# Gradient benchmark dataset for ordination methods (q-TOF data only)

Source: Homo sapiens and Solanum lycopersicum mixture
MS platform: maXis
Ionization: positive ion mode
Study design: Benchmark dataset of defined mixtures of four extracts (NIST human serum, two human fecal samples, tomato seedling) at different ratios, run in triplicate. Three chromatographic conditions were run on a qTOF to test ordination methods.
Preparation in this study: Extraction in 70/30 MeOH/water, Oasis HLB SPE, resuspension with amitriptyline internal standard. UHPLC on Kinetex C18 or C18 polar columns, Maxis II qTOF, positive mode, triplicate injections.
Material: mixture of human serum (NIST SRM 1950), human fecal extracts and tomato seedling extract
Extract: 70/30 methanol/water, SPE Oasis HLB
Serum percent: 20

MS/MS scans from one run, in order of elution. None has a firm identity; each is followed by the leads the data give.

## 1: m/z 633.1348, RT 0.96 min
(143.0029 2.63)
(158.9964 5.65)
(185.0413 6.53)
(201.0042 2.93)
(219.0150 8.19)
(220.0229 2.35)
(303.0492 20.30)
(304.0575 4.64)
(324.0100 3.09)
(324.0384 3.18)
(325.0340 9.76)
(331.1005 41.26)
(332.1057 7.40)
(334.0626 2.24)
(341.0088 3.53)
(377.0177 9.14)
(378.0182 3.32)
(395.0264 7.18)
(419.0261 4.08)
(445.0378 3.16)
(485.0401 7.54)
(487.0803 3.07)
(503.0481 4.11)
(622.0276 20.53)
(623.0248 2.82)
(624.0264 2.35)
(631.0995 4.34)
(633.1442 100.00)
[M+Na]+ of C27H30O16; a weak lead is RUTIN, CC1OC(OCC2OC(Oc3c(-c4ccc(O)c(O)c4)oc4cc(O)cc(O)c4c3=O)C(O)C(O)C2O)C(O)C(O)C1O or something close to it. Class: Flavonoids. Confidence 0.69.
Candidates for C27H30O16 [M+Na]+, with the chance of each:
  0.69 RUTIN, CC1OC(OCC2OC(Oc3c(-c4ccc(O)c(O)c4)oc4cc(O)cc(O)c4c3=O)C(O)C(O)C2O)C(O)C(O)C1O
  0.31 not listed

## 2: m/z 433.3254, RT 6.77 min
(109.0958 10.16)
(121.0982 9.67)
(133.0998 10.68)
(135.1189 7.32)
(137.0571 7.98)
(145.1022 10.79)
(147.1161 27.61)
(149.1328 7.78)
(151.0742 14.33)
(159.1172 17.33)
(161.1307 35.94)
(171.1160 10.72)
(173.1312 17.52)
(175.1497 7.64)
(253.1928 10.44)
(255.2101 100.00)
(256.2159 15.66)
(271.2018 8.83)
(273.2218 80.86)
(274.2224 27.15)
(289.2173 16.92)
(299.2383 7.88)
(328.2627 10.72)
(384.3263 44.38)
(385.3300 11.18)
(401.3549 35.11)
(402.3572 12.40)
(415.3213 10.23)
Ion formula probably C27H45O4+. Confidence 0.68.

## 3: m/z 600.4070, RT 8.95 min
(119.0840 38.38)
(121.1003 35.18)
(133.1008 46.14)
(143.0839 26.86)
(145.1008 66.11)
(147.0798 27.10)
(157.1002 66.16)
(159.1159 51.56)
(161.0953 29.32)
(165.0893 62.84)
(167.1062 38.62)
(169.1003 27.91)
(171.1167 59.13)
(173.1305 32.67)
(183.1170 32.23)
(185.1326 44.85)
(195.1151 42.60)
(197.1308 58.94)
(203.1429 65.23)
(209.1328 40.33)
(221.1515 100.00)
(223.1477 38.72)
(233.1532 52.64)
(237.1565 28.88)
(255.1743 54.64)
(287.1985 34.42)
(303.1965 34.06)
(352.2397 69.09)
A weak lead: LPC 24:4, C32H58NO7P, [M+H]+. This scan alone may not settle the call. Confidence 0.64.

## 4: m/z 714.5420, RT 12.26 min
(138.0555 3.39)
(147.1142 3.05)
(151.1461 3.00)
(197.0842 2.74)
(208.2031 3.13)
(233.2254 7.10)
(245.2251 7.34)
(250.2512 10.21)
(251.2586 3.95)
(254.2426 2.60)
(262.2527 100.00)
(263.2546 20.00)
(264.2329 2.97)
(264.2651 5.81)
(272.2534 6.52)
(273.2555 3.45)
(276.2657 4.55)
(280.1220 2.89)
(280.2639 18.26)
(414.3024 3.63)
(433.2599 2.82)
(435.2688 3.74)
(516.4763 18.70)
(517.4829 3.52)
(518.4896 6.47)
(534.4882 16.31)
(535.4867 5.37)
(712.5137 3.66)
C40H76NO9+; most likely C40H75NO9 as [M+H]+. No structure assigned. Class: Sphingolipids. Confidence 0.96.

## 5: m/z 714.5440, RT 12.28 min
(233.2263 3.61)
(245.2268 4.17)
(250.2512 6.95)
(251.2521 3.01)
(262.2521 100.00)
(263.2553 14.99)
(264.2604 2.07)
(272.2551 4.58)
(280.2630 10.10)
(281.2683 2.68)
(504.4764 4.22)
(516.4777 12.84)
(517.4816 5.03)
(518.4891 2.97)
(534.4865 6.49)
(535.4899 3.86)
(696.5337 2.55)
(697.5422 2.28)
C40H76NO9+; most likely C40H75NO9 as [M+H]+. No structure assigned. Class: Sphingolipids. Confidence 0.99.

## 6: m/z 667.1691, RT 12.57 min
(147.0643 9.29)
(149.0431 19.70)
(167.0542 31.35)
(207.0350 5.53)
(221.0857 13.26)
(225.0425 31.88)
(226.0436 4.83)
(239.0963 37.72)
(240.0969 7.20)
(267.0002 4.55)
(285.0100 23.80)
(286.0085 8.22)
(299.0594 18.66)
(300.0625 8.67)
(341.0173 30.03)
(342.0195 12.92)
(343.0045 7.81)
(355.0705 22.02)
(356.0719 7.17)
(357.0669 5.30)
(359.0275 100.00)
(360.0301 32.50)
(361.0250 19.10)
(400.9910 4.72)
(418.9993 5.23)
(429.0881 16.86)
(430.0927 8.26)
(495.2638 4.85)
Likely siloxane background ion. Confidence 0.95.

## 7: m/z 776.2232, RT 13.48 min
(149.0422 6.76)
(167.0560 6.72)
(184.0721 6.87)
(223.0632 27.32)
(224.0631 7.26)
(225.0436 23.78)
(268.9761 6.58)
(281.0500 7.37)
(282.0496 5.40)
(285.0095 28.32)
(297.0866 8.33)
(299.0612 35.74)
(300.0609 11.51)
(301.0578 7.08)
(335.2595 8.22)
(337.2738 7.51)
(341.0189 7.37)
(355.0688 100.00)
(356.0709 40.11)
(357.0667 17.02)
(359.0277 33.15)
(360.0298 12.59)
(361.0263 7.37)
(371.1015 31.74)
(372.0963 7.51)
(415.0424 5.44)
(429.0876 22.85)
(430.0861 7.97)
Likely siloxane background ion. Confidence 0.95.

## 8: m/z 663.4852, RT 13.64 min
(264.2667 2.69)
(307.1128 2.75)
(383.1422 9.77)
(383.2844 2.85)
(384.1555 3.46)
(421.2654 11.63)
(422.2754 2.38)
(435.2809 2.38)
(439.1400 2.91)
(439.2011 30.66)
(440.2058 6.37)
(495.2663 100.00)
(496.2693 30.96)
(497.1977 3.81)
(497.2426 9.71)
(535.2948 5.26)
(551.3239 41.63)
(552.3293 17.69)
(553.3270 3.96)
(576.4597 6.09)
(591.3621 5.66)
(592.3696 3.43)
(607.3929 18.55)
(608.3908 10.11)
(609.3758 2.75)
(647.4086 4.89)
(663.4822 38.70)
Ion formula probably C36H68N2NaO7+. This scan alone may not settle the call. Much of the strong signal is not assigned to this ion.

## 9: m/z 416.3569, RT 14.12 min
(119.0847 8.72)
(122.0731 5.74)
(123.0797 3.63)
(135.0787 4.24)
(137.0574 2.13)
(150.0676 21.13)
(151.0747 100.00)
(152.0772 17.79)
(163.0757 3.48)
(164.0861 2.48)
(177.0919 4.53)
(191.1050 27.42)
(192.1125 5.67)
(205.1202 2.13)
Ion formula probably C27H46NO2+. This scan alone may not settle the call. Confidence 0.56.

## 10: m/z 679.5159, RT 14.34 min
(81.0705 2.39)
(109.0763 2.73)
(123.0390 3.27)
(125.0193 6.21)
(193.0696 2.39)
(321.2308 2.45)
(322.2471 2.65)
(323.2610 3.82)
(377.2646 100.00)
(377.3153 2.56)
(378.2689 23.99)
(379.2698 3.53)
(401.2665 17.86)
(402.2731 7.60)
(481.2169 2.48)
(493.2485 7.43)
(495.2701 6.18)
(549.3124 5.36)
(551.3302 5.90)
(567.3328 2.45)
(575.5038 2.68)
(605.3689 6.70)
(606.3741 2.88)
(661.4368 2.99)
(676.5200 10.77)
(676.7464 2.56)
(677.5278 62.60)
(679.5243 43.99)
Ion formula probably C40H71O8+. This ion alone may not settle the call.
